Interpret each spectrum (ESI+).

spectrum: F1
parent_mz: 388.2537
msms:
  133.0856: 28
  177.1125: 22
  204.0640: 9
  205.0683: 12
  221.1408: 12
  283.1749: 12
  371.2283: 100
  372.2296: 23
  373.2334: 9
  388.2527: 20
Likely Octaethylene glycol, OCCOCCOCCOCCOCCOCCOCCOCCO (C16H34O9, [M+NH4]+). (p = 0.86). Elutes at 157 s.
Annotated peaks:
- 133.0856: C6H13O3+
- 177.1125: C8H17O4+
- 283.1749: C12H27O7+
- 371.2283: C16H35O9+ loss of NH3
- 388.2527: precursor
Ranked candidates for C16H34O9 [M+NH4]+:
- 0.86 Octaethylene glycol, OCCOCCOCCOCCOCCOCCOCCOCCO
- 0.14 none of these

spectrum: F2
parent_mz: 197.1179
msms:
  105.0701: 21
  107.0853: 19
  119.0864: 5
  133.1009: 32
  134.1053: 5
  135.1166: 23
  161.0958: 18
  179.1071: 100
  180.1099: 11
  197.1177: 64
Likely Loliolide, CC1(C)CC(O)CC2(C)OC(=O)C=C12 (C11H16O3, [M+H]+). (p = 0.82). Elutes at 163 s.
Annotated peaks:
- 105.0701: C8H9+ loss of C3H8O3
- 107.0853: C8H11+ loss of C3H6O3
- 119.0864: C9H11+ loss of C2H6O3
- 133.1009: C10H13+ loss of CH2O2 + H2O
- 135.1166: C10H15+ loss of CH2O3
- 161.0958: C11H13O+ loss of 2 H2O
- 179.1071: C11H15O2+ loss of H2O
- 197.1177: precursor
Ranked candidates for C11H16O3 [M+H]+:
- 0.82 Loliolide, CC1(C)CC(O)CC2(C)OC(=O)C=C12
- 0.18 none of these

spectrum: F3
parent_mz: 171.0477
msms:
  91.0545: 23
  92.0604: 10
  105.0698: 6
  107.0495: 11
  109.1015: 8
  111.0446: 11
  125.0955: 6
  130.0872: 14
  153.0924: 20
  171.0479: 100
Tentative composition C8H11O2S+. This spectrum alone may not be enough to confirm it. Elutes at 173 s.

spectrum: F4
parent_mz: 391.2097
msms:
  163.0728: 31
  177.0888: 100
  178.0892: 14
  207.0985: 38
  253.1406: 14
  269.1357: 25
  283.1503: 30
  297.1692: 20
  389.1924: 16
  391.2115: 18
No confident formula. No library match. Elutes at 178 s.

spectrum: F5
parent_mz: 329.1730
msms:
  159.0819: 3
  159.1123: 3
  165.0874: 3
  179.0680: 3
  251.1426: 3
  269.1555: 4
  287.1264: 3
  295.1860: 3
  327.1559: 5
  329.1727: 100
Tentative composition C18H26NaO4+. (p = 0.88). Elutes at 180 s.
Annotated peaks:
- 165.0874: C8H14NaO2+
- 179.0680: C8H12NaO3+
- 251.1426: C18H19O+ loss of H7NaO3
- 287.1264: C15H20NaO4+ loss of C3H6
- 329.1727: precursor

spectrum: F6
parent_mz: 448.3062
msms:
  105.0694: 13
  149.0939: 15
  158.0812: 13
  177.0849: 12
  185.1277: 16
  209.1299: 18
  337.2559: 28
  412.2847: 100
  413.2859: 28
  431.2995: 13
Composition C26H42NO5+; not identified further. Elutes at 182 s.

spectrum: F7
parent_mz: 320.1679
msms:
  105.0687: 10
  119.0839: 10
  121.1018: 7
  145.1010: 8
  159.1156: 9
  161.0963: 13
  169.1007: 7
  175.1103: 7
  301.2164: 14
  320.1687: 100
Low-mass fragments fit 169.1007 C13H13+, 145.1010 C11H13+, 121.1018 C9H13+. No confident formula. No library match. Elutes at 184 s.

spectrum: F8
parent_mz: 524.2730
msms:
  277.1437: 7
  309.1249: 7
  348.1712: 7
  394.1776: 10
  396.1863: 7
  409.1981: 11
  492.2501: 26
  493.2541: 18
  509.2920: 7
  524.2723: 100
Ion C27H39N3NaO6+, likely [M+Na]+ of C27H39N3O6; structure open. This ion alone may not settle the call. (p = 0.77). Elutes at 186 s.
Annotated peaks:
- 277.1437: C16H21O4+
- 309.1249: C18H17N2O3+
- 493.2541: C26H36N3NaO5+•
- 524.2723: precursor

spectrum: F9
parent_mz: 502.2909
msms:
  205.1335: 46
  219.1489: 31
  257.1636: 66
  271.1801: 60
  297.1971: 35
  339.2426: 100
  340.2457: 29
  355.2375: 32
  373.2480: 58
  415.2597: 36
Ion C27H40N3O6+, likely [M+H]+ of C27H39N3O6; structure open. Class: Carboxylic acids and derivatives. (p = 0.80). Elutes at 187 s.
Annotated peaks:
- 205.1335: C12H17N2O+
- 219.1489: C13H19N2O+
- 257.1636: C16H21N2O+
- 271.1801: C17H23N2O+
- 297.1971: C19H25N2O+
- 339.2426: C22H31N2O+
- 355.2375: C22H31N2O2+
- 373.2480: C22H33N2O3+
- 415.2597: C24H35N2O4+ loss of C3H5NO2

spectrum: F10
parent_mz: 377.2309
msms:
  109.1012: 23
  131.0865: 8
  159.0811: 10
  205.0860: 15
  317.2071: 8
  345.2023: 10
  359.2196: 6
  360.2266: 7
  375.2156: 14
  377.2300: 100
Tentative composition C20H34NaO5+. (p = 0.53). Elutes at 188 s.
Annotated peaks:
- 109.1012: C8H13+
- 131.0865: C10H11+
- 159.0811: C11H11O+
- 205.0860: C12H13O3+
- 317.2071: C18H30NaO3+ loss of C2H4O2
- 345.2023: C19H30NaO4+ loss of CH4O
- 359.2196: C20H32NaO4+ loss of H2O
- 360.2266: C20H33NaO4+•
- 377.2300: precursor

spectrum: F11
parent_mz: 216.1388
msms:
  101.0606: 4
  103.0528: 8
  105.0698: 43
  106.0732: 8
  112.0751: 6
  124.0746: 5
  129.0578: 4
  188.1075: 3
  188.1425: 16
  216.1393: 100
Ion C14H18NO+, likely [M+H]+ of C14H17NO; structure open. (p = 0.87). Elutes at 192 s.
Annotated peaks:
- 105.0698: C8H9+
- 112.0751: C6H10NO+
- 124.0746: C7H10NO+ loss of C7H8
- 188.1075: C12H14NO+ loss of C2H4
- 188.1425: C13H18N+ loss of CO
- 216.1393: precursor

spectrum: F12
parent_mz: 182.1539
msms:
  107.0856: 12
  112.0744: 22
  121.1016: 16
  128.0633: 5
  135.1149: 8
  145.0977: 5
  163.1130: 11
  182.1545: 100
Composition C11H20NO+; not identified further. Elutes at 193 s.

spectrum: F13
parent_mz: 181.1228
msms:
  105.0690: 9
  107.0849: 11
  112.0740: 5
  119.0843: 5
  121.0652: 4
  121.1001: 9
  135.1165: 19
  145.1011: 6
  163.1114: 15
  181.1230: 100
Likely Dihydroactinidiolide, CC1(C)CCCC2(C)OC(=O)C=C12 (C11H16O2, [M+H]+). (p = 0.73). Elutes at 194 s.
Annotated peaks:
- 105.0690: C8H9+ loss of C3H8O2
- 107.0849: C8H11+ loss of C3H6O2
- 121.0652: C8H9O+ loss of C3H8O
- 121.1001: C9H13+ loss of C2H4O2
- 135.1165: C10H15+ loss of CH2O2
- 145.1011: C11H13+ loss of 2 H2O
- 163.1114: C11H15O+ loss of H2O
- 181.1230: precursor
Ranked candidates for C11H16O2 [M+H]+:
- 0.73 Dihydroactinidiolide, CC1(C)CCCC2(C)OC(=O)C=C12
- 0.06 3,6,6-trimethyl-4,5,7,7a-tetrahydro-1-benzofuran-2-one, CC1=C2CCC(C)(C)CC2OC1=O
- 0.05 3,4-dimethyl-1-oxaspiro[4.5]dec-3-en-2-one, CC1=C(C)C2(CCCCC2)OC1=O
- 0.16 none of these

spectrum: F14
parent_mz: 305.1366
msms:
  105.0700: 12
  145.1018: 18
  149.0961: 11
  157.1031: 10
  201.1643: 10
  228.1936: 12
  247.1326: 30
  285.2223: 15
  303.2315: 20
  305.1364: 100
Tentative composition C15H22NaO5+. Elutes at 194 s.

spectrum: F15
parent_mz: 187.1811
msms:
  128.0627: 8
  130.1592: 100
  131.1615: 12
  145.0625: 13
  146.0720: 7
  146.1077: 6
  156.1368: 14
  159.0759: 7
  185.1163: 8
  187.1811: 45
Tentative composition C10H23N2O+. This spectrum alone may not be enough to confirm it. (p = 0.82). Elutes at 196 s.
Annotated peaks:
- 130.1592: C8H20N+ loss of C2H3NO
- 187.1811: precursor
Ranked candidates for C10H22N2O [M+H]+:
- 0.10 1,1-dibutyl-3-methylurea, CCCCN(CCCC)C(=O)NC
- 0.90 none of these

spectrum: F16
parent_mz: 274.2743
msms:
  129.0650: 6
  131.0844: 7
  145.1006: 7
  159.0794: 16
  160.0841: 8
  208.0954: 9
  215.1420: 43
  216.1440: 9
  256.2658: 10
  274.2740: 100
Tentative composition C16H36NO2+. Elutes at 197 s.

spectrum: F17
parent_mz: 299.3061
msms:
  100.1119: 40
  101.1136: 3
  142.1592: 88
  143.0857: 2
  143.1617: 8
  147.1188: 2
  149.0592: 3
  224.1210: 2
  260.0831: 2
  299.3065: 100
Low-mass fragments fit 142.1592 C9H20N+, 100.1119 C6H14N+. Candidate ion formulas, none certain: C18H39N2O+ (45% of fragment height). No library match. Elutes at 200 s.

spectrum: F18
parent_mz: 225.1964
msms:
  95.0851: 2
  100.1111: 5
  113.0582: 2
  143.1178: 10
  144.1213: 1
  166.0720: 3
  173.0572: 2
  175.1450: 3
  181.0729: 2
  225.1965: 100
Likely Dicyclohexylurea, O=C(NC1CCCCC1)NC1CCCCC1 (C13H24N2O, [M+H]+). Elutes at 201 s.

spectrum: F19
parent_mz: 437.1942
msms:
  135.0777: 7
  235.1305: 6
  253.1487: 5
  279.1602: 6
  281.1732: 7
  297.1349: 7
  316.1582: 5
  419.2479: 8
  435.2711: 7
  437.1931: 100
Tentative composition C24H30NaO6+. A better scan would help confirm this. Elutes at 230 s.

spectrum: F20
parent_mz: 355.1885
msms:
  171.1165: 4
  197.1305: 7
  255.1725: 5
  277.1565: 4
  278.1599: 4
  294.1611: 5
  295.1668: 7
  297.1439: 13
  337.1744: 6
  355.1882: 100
Ion C20H28NaO4+, likely [M+Na]+ of C20H28O4; structure open. (p = 0.72). Elutes at 233 s.
Annotated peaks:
- 171.1165: C13H15+
- 277.1565: C18H22NaO+ loss of C2H6O3
- 295.1668: C18H24NaO2+ loss of C2H4O2
- 297.1439: C17H22NaO3+ loss of C3H6O
- 355.1882: precursor

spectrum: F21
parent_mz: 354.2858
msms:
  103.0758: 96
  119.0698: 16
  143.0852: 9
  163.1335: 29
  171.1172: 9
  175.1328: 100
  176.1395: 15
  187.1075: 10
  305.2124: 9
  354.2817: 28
[M+NH4]+ of C17H36O6; best candidate, uncertain: CCCCOCCOCCOCOCCOCCOCCCC. (p = 0.50). Elutes at 243 s.
Annotated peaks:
- 103.0758: C5H11O2+
- 119.0698: C5H11O3+
- 143.0852: C11H11+
- 163.1335: C8H19O3+
- 171.1172: C13H15+
- 175.1328: C9H19O3+
- 354.2817: precursor
Ranked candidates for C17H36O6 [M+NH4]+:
- 0.50 CCCCOCCOCCOCOCCOCCOCCCC
- 0.08 CC(C)COCCOCCOCOCCOCCOCC(C)C
- 0.42 none of these

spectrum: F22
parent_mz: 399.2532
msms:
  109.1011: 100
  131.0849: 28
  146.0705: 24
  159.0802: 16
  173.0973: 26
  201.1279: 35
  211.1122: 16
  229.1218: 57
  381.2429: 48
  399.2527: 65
Ion C25H35O4+, likely [M+H]+ of C25H34O4; structure open. Class: Prenol lipids. (p = 0.85). Elutes at 254 s.
Annotated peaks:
- 109.1011: C8H13+
- 131.0849: C10H11+
- 159.0802: C11H11O+
- 201.1279: C14H17O+
- 211.1122: C15H15O+
- 229.1218: C15H17O2+
- 381.2429: C25H33O3+ loss of H2O
- 399.2527: precursor
Ranked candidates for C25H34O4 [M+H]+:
- 0.23 Apo-12a(2)-fucoxanthinal, CC(C=O)=CC=CC=C(C)C=CC=C(C)C(=O)CC12OC1(C)CC(O)CC2(C)C
- 0.18 CC(C=O)=CC=CC=C(C)C=CC=C(C)C(O)=CC(=O)C1(C)CC(O)CC1(C)C
- 0.59 none of these

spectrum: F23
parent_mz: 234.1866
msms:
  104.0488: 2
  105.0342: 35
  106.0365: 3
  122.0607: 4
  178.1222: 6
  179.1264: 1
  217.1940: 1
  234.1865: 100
[M+H]+ of C15H23NO; best candidate, uncertain: N,N-dibutylbenzamide, CCCCN(CCCC)C(=O)c1ccccc1. (p = 0.51). Elutes at 271 s.
Annotated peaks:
- 104.0488: C7H6N+
- 105.0342: C7H5O+
- 122.0607: C7H8NO+
- 178.1222: C11H16NO+ loss of C4H8
- 234.1865: precursor
Ranked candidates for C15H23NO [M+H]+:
- 0.51 N,N-dibutylbenzamide, CCCCN(CCCC)C(=O)c1ccccc1
- 0.49 none of these

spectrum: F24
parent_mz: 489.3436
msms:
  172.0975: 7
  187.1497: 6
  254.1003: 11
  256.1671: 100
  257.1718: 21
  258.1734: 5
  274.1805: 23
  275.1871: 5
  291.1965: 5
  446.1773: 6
Ion C30H46N2NaO2+, likely [2M+Na]+ of C15H23NO; structure open. This ion alone may not settle the call. (p = 0.85). Elutes at 273 s.
Annotated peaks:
- 256.1671: C15H23NNaO+
- 274.1805: C17H24NO2+

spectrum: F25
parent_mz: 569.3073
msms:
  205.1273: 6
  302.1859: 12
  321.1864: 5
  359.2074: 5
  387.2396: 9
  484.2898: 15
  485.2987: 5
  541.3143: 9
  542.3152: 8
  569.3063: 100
Ion C27H42N6NaO6+, likely [M+Na]+ of C27H42N6O6; structure open. This ion alone may not settle the call. (p = 0.89). Elutes at 274 s.
Annotated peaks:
- 541.3143: C26H42N6NaO5+ loss of CO
- 569.3063: precursor

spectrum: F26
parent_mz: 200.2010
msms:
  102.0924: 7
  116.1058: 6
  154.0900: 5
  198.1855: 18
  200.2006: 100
Ion C12H26NO+, likely [M+H]+ of C12H25NO; structure open. Elutes at 274 s.

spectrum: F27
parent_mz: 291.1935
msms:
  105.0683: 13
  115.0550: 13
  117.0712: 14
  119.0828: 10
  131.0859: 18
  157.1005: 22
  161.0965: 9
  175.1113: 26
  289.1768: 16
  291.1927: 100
Low-mass fragments fit 157.1005 C12H13+. No confident formula. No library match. Elutes at 282 s.

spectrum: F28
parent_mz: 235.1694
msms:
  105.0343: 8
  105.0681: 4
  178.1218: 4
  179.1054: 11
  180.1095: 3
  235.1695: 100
Ion C15H23O2+, likely [M+H]+ of C15H22O2; structure open. (p = 0.87). Elutes at 318 s.
Annotated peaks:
- 105.0343: C7H5O+
- 179.1054: C11H15O2+ loss of C4H8
- 235.1695: precursor
Ranked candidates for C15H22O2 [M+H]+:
- 0.15 butyl 4-tert-butylbenzoate, CCCCOC(=O)c1ccc(C(C)(C)C)cc1
- 0.04 butyl 3-tert-butylbenzoate, CCCCOC(=O)c1cccc(C(C)(C)C)c1
- 0.81 none of these

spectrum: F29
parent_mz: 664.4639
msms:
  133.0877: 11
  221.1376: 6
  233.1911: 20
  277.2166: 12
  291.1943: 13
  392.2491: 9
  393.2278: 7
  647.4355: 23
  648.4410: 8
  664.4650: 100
Tentative composition C34H66NO11+. (p = 0.55). Elutes at 325 s.
Annotated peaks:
- 221.1376: C10H21O5+
- 233.1911: C16H25O+
- 277.2166: C18H29O2+
- 291.1943: C18H27O3+
- 647.4355: C34H63O11+ loss of NH3
- 664.4650: precursor

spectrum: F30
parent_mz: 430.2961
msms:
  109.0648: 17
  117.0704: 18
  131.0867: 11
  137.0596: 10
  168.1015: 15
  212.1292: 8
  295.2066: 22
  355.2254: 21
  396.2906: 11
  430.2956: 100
Tentative composition C26H40NO4+. (p = 0.63). Elutes at 326 s.
Annotated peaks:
- 109.0648: C7H9O+
- 117.0704: C9H9+
- 137.0596: C8H9O2+
- 168.1015: C9H14NO2+
- 212.1292: C11H18NO3+
- 295.2066: C21H27O+
- 355.2254: C23H31O3+ loss of C3H9NO
- 430.2956: precursor

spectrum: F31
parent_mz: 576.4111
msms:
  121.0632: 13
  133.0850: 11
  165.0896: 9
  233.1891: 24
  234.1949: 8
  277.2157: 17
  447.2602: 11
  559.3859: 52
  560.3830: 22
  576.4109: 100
Likely Anapoe-X-114, CC(C)(C)CC(C)(C)c1ccc(OCCOCCOCCOCCOCCOCCOCCOCCO)cc1 (C30H54O9, [M+NH4]+). (p = 0.72). Elutes at 328 s.
Annotated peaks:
- 133.0850: C6H13O3+
- 233.1891: C16H25O+
- 277.2157: C18H29O2+
- 447.2602: C22H39O9+
- 559.3859: C30H55O9+ loss of NH3
- 576.4109: precursor
Ranked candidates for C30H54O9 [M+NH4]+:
- 0.72 Anapoe-X-114, CC(C)(C)CC(C)(C)c1ccc(OCCOCCOCCOCCOCCOCCOCCOCCO)cc1
- 0.04 CCCCCCCCc1ccc(OCCOCCOCCOCCOCCOCCOCCOCCO)cc1
- 0.24 none of these

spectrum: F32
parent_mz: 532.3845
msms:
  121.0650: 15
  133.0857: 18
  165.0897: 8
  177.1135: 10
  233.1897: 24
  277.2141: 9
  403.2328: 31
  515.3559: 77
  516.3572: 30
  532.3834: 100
Likely CC(C)(C)CC(C)(C)c1ccc(OCCOCCOCCOCCOCCOCCOCCO)cc1 (C28H50O8, [M+NH4]+). Class: Benzene and substituted derivatives. (p = 0.74). Elutes at 330 s.
Annotated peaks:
- 121.0650: C8H9O+
- 233.1897: C16H25O+
- 277.2141: C18H29O2+
- 403.2328: C20H35O8+
- 515.3559: C28H51O8+ loss of NH3
- 532.3834: precursor
Ranked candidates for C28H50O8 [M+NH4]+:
- 0.74 CC(C)(C)CC(C)(C)c1ccc(OCCOCCOCCOCCOCCOCCOCCO)cc1
- 0.04 CCCCCC(C)(C)c1ccc(OCCOCCOCCOCCOCCOCCOCCO)cc1
- 0.22 none of these

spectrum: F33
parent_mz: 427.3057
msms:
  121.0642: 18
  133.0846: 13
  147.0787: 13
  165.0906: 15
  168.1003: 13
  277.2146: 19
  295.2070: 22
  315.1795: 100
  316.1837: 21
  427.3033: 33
[M+H]+ of C24H42O6; best candidate, uncertain: CC(C)(C)CC(C)(C)c1ccc(OCCOCCOCCOCCOCCO)cc1. A better scan would help confirm this. (p = 0.61). Elutes at 331 s.
Annotated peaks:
- 121.0642: C8H9O+
- 165.0906: C10H13O2+
- 277.2146: C18H29O2+
- 295.2070: C21H27O+
- 315.1795: C16H27O6+
- 427.3033: precursor
Ranked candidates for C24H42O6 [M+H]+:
- 0.61 CC(C)(C)CC(C)(C)c1ccc(OCCOCCOCCOCCOCCO)cc1
- 0.04 CCCCCC(C)(C)c1ccc(OCCOCCOCCOCCOCCO)cc1
- 0.35 none of these

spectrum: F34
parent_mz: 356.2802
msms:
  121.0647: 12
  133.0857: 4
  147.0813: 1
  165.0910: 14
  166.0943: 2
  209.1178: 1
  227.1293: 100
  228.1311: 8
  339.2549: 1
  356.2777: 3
Composition C20H38NO4+; not identified further. A better scan would help confirm this. Elutes at 332 s.

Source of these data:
Species: Cyanobacteria
Mass spectrometer: maXis
Title: Cyanobacteria Plate 32 33 34
Repository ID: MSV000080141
